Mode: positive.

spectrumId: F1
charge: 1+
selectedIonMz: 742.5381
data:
- [120.966, 11]
- [164.008, 100]
- [165.012, 9]
- [166.013, 10]
- [579.526, 16]
- [599.500, 4]
- [600.502, 6]
- [601.507, 48, "C38H67NO4+•"]
- [619.516, 3]
- [698.480, 4]
- [699.484, 49, "C38H70NO8P+•"]
ID: Best ion formula, uncertain: C41H77NO8P+. This spectrum alone may not be enough to confirm it. (p = 0.75). tR 14.7 min.

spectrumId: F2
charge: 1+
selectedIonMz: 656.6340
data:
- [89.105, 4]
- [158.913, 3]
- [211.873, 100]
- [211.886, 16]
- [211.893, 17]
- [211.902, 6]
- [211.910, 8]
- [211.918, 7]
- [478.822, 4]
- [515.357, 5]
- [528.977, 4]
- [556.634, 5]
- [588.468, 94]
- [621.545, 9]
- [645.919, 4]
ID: Reads as inorganic or metal-containing ion. (p = 0.65). tR 14.6 min.

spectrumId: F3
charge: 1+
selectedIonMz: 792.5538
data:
- [164.009, 10, "C2H8NNaO4P+"]
- [184.073, 24]
- [607.556, 4]
- [651.534, 100]
- [712.840, 4]
- [749.499, 7]
ID: Best ion formula, uncertain: C43H80NNaO8P+. Class: Glycerophospholipids. (p = 0.82). tR 14.6 min.

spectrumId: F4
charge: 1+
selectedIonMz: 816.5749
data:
- [68.052, 6]
- [148.188, 5]
- [174.935, 5]
- [184.073, 86]
- [185.077, 6]
- [186.078, 7]
- [215.119, 6]
- [275.169, 6]
- [577.519, 100, "C37H69O4+"]
- [603.537, 7, "C39H71O4+"]
- [614.189, 7]
- [627.536, 11, "C41H71O4+"]
- [687.171, 6]
- [712.677, 7]
- [712.738, 13]
- [757.516, 12]
ID: Tentatively the lipid PC 36:3;O2 (C44H82NO10P, [M+H]+). A better scan would help confirm this. (p = 0.69). tR 14.6 min.

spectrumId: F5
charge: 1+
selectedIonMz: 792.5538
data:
- [164.008, 22, "C2H8NNaO4P+"]
- [184.073, 16]
- [578.521, 5]
- [607.555, 4]
- [650.518, 5]
- [651.532, 100, "C41H72NaO4+"]
- [712.414, 2]
- [749.499, 16, "C40H73NNaO8P+•"]
ID: Best ion formula, uncertain: C43H80NNaO8P+. Class: Glycerophospholipids. (p = 0.82). tR 14.7 min.

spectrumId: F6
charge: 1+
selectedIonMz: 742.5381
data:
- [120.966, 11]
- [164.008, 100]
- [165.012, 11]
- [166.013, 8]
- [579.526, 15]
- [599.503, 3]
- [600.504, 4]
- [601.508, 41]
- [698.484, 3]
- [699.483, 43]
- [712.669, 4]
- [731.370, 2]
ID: Best ion formula, uncertain: C41H77NO8P+. This spectrum alone may not be enough to confirm it. tR 14.6 min.

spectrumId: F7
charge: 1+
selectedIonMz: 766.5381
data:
- [72.081, 7]
- [95.086, 4]
- [155.010, 17, "C3H8O5P+"]
- [164.008, 7]
- [225.164, 2]
- [267.268, 2]
- [269.227, 3]
- [293.226, 9, "C22H29+"]
- [311.236, 17, "C22H31O+"]
- [341.304, 20, "C21H41O3+"]
- [367.264, 3]
- [385.274, 2]
- [421.270, 4]
- [594.553, 17]
- [651.534, 100, "C39H74NO4P+•"]
- [712.846, 2]
- [712.911, 3]
- [766.529, 10]
ID: Best ion formula, uncertain: C43H77NO8P+. (p = 0.89). tR 14.6 min.

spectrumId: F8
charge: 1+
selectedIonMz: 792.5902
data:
- [164.008, 13]
- [184.073, 25]
- [578.522, 5]
- [607.556, 6]
- [651.533, 100, "C36H76O7P+"]
- [712.514, 4]
- [749.499, 9]
ID: Tentatively the lipid PC O-38:6 (C46H82NO7P, [M+H]+). (p = 0.58). tR 14.6 min.

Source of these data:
Sample origin: Saccharomyces cerevisiae
MS platform: Q Exactive
Sample: material: yeast lipid extract spiked with target lipid standards; method: LC-MS PRM, Q Exactive HF, C18 reverse phase
Study: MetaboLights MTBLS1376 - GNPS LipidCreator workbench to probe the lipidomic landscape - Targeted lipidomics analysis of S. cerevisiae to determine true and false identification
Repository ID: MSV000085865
